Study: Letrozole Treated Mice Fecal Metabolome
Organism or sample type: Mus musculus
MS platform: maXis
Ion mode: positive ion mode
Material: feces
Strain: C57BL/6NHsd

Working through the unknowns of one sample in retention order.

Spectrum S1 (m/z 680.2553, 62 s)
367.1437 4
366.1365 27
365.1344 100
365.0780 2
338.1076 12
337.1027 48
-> Ranked ion formulas (unconfirmed): C32H42NO15+, score 0.20. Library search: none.

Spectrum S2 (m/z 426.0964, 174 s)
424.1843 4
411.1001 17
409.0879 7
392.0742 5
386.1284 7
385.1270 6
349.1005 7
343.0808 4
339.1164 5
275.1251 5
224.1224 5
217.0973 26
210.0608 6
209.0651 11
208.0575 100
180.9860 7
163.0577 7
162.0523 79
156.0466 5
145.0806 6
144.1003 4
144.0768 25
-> Ranked ion formulas (unconfirmed): C17H20N3O8S+, score 0.08. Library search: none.

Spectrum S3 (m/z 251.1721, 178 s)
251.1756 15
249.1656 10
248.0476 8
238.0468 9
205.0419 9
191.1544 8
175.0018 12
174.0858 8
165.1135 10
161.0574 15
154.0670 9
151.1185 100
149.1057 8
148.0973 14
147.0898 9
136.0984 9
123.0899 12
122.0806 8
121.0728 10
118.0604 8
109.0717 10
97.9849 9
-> Fragments with one fitting formula: 149.1057 C9H13N2+, 147.0898 C9H11N2+, 123.0899 C7H11N2+, 122.0806 C4H12NO3+. No confident formula. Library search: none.

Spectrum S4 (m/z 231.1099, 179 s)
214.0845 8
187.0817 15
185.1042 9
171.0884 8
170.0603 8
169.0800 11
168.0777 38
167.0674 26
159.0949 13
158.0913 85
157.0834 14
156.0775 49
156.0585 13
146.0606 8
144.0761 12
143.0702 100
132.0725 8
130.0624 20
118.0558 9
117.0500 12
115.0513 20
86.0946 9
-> Precursor loses C2H5NO2 to 156.0775. Fragments with one fitting formula: 86.0946 C5H12N+. No confident formula. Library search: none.

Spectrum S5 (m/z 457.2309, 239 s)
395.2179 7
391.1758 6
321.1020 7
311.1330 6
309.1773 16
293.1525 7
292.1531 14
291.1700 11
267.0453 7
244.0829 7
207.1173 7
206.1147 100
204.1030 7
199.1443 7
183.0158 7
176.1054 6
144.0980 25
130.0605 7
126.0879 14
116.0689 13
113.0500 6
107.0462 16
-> Fragments with one fitting formula: 116.0689 C5H10NO2+. No confident formula. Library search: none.

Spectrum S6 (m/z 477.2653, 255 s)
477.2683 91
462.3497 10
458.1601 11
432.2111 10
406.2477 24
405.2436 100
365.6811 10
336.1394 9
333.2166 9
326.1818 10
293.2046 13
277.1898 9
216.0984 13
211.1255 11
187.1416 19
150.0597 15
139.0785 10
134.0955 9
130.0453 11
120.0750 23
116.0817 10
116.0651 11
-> Fragments with one fitting formula: 134.0955 C9H12N+. No confident formula. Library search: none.

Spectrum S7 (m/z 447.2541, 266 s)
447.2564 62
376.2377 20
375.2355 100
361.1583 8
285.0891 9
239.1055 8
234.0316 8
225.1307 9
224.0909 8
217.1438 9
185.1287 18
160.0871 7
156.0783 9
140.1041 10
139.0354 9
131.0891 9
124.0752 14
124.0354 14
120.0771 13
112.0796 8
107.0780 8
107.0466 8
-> Fragments with one fitting formula: 124.0752 C7H10NO+. No confident formula. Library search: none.

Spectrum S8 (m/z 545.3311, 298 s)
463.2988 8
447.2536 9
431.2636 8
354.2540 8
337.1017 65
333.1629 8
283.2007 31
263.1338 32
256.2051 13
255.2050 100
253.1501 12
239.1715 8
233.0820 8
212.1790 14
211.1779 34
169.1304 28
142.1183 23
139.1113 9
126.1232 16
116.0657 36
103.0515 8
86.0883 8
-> Fragments with one fitting formula: 139.1113 C9H15O+. No confident formula. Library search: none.

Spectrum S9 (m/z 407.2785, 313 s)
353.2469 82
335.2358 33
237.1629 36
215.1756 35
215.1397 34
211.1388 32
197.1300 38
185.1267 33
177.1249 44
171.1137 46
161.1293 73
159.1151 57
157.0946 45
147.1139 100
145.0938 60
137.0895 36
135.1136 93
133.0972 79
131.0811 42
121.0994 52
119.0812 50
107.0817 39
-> Composition C24H39O5+; not identified further. This scan alone may not settle the call. Some main peaks are unassigned, so the spectrum may be mixed.

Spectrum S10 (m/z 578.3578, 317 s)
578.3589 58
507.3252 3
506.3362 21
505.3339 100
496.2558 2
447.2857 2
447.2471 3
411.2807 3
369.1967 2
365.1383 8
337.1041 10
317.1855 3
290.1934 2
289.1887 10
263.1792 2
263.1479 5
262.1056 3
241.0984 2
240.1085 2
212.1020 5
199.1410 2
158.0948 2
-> Ranked ion formulas (unconfirmed): C34H48N3O5+, score 0.11. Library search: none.

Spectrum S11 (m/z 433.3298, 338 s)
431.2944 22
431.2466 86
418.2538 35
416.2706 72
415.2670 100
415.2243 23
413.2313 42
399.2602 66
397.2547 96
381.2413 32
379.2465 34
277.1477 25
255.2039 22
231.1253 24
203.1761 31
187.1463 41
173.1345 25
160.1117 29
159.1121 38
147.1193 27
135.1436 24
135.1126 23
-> Ion formula probably C27H45O4+. Some main peaks are unassigned, so the spectrum may be mixed.

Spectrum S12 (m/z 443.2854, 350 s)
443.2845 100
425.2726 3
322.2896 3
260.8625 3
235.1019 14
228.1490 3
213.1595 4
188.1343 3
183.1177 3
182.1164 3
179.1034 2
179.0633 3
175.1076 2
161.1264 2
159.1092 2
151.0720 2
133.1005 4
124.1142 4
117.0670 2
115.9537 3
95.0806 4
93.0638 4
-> Precursor loses H2O to 425.2726. Fragments with one fitting formula: 133.1005 C10H13+. No confident formula. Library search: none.

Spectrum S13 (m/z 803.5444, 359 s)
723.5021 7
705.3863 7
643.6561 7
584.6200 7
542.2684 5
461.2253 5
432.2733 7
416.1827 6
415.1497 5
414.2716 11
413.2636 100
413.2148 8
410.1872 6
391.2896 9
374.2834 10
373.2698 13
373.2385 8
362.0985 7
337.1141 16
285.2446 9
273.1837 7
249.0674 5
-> Ion formula probably C48H76NaO8+.
Peak assignments: 273.1837 C18H25O2+; 413.2148 C21H33O8+; 461.2253 C27H34NaO5+

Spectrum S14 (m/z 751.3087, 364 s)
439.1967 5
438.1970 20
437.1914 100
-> No confident formula. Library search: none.

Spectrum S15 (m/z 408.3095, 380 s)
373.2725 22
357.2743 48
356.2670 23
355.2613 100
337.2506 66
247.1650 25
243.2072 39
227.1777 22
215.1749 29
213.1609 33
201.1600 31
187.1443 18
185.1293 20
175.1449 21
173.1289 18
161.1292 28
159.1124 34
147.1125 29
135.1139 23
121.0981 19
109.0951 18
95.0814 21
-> Ranked ion formulas (unconfirmed): C24H42NO4+, score 0.61. Under C24H42NO4+: peaks explained: 355.2613 C24H35O2+, 337.2506 C24H33O+, 247.1650 C16H23O2+, 243.2072 C18H27+, 213.1609 C16H21+, 185.1293 C14H17+. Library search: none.

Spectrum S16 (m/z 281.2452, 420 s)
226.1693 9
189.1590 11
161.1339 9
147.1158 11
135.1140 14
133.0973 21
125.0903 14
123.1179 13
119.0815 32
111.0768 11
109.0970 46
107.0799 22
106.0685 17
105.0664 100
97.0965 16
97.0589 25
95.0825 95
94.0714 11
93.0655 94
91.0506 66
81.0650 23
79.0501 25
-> No confident formula. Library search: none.

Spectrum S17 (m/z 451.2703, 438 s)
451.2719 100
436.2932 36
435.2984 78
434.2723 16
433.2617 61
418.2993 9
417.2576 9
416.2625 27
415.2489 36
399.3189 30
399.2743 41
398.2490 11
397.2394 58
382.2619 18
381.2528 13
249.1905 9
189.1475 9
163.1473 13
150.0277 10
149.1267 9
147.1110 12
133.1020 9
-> Fragments with one fitting formula: 163.1473 C12H19+, 150.0277 C6H4N3O2+, 149.1267 C6H17N2O2+, 147.1110 C6H15N2O2+. No confident formula. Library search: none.

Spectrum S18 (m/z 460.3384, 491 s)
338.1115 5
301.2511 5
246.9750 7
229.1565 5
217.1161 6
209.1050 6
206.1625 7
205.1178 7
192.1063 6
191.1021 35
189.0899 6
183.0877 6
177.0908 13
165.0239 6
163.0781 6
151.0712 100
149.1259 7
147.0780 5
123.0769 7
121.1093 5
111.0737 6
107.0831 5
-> Composition C28H46NO4+; not identified further. This scan alone may not settle the call. Some main peaks are unassigned, so the spectrum may be mixed.

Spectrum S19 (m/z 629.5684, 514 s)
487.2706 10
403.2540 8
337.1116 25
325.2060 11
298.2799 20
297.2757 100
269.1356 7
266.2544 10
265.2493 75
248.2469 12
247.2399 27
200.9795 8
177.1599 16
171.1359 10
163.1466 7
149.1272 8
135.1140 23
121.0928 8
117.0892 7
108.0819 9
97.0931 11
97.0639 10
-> Composition C38H77O6+; not identified further. This scan alone may not settle the call.
Peak assignments: 97.0639 C6H9O+; 117.0892 C6H13O2+; 163.1466 C12H19+; 171.1359 C10H19O2+; 247.2399 C18H31+; 265.2493 C18H33O+; 297.2757 C19H37O2+

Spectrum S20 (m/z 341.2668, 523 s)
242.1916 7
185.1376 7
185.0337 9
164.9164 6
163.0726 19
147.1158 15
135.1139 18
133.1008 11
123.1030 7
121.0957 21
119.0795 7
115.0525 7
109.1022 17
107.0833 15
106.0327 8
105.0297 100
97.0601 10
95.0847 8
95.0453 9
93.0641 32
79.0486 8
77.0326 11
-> Fragments with one fitting formula: 133.1008 C10H13+, 119.0795 C4H11N2O2+, 115.0525 C9H7+, 95.0847 C7H11+. No confident formula. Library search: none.

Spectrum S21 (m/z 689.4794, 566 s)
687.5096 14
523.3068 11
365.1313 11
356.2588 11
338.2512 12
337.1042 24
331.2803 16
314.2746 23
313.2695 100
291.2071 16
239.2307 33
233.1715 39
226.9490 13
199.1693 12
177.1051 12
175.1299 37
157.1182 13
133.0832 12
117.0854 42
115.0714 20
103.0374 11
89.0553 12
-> Fragments with one fitting formula: 103.0374 C4H7O3+. No confident formula. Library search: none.

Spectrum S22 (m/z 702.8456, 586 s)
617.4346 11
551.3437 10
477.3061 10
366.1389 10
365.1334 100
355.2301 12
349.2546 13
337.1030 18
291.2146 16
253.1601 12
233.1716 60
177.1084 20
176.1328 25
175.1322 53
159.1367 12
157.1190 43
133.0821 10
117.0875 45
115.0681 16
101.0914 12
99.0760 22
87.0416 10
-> Fragments with one fitting formula: 159.1367 C9H19O2+. No confident formula. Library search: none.
